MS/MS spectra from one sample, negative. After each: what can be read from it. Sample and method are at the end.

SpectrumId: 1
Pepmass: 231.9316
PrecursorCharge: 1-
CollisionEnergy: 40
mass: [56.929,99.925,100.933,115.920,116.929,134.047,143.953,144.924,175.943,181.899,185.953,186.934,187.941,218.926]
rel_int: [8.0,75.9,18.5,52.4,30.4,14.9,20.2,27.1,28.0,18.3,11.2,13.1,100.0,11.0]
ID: Likely inorganic or metal-containing ion. tR 0.9 min.

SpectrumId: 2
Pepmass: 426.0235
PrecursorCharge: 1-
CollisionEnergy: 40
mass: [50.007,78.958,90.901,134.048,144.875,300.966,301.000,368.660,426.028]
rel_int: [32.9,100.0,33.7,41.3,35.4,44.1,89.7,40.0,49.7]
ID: [M-H]- of C10H15N5O10P2; a weak lead is Adenosine 5'-diphosphate, Nc1ncnc2c1ncn2C1OC(COP(=O)(O)OP(=O)(O)O)C(O)C1O or something close to it. tR 0.9 min.
Peak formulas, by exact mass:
  78.958 O3P-
  301.000 C9H9N3O5P2-•
Ranked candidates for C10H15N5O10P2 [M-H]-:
  Adenosine 5'-diphosphate, Nc1ncnc2c1ncn2C1OC(COP(=O)(O)OP(=O)(O)O)C(O)C1O: 0.29
  Adenosine 3',5'-diphosphate, Nc1ncnc2c1ncn2C1OC(COP(=O)(O)O)C(OP(=O)(O)O)C1O: 0.03
  something else: 0.68

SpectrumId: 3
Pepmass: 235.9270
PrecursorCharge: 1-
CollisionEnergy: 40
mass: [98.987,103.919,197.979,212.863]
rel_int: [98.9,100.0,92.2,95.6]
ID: Likely inorganic or metal-containing ion. tR 0.9 min.

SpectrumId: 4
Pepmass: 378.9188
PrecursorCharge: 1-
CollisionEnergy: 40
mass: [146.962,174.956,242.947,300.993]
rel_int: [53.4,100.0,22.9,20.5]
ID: Likely inorganic or metal-containing ion. tR 0.9 min.

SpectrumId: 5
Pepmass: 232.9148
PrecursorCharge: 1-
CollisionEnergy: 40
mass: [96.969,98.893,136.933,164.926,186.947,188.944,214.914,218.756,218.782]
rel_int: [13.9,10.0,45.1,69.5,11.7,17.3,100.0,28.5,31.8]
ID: Likely inorganic or metal-containing ion. The spectrum may be mixed. tR 0.9 min.

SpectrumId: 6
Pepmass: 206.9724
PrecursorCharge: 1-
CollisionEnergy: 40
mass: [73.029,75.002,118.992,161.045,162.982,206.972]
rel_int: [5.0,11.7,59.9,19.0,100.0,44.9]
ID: Losses from the precursor: CO2 to 162.982. The spectrum may be mixed. tR 0.9 min.

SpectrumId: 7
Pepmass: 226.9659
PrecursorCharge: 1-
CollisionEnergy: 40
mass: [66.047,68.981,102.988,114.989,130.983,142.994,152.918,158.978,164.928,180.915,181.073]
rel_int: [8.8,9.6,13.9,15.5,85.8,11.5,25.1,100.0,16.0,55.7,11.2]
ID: Likely inorganic or metal-containing ion. The spectrum may be mixed. tR 0.9 min.

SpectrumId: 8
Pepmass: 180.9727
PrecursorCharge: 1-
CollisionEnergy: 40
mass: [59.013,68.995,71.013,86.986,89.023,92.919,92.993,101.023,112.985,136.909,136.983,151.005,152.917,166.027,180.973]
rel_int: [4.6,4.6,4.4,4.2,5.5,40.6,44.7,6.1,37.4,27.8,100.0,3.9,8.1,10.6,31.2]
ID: Likely inorganic or metal-containing ion. tR 0.9 min.

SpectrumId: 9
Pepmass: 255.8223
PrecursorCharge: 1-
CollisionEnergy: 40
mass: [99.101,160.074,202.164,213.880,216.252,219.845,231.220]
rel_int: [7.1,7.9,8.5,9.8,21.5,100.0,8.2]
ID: Likely inorganic or metal-containing ion. This scan alone may not settle the call. tR 0.9 min.

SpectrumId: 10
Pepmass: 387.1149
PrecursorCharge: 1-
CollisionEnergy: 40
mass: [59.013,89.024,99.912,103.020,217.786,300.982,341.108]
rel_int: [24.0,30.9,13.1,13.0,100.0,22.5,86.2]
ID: Composition C13H23O13-; not identified further. tR 0.9 min.

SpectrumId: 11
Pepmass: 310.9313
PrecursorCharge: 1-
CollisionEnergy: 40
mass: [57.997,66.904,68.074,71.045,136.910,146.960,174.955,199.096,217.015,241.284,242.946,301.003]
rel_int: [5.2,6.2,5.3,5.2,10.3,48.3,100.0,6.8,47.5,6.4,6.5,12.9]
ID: Likely inorganic or metal-containing ion. tR 0.9 min.

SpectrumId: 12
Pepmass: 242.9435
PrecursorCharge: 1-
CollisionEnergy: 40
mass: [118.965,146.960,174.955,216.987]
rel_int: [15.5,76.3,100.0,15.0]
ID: Likely inorganic or metal-containing ion. This scan alone may not settle the call. tR 0.9 min.

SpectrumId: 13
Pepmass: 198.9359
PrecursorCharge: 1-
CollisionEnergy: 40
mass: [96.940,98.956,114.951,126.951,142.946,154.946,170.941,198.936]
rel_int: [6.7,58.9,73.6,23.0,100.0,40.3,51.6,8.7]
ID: Likely inorganic or metal-containing ion. tR 0.9 min.

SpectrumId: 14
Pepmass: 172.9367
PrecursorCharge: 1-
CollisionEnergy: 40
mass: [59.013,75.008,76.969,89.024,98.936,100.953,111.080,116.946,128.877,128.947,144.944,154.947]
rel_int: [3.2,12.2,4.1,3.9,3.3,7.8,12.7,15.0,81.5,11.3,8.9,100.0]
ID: Likely inorganic or metal-containing ion. The spectrum may be mixed. tR 0.9 min.

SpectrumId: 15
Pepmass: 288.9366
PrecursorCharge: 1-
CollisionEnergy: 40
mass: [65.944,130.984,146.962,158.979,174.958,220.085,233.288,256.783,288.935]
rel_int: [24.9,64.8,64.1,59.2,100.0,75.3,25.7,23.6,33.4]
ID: Likely inorganic or metal-containing ion. tR 0.9 min.

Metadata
Species: Triticum aestivum
Mass spectrometer: Thermo Q Exactive HF-X Orbitrap
Preparation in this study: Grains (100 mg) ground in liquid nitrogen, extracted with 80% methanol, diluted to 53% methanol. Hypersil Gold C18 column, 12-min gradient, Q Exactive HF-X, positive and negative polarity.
Run details: extract: 80% methanol; strain: Zhoumai 22; material: grain; method: negative polarity, C18; cultivar: ZM22
Data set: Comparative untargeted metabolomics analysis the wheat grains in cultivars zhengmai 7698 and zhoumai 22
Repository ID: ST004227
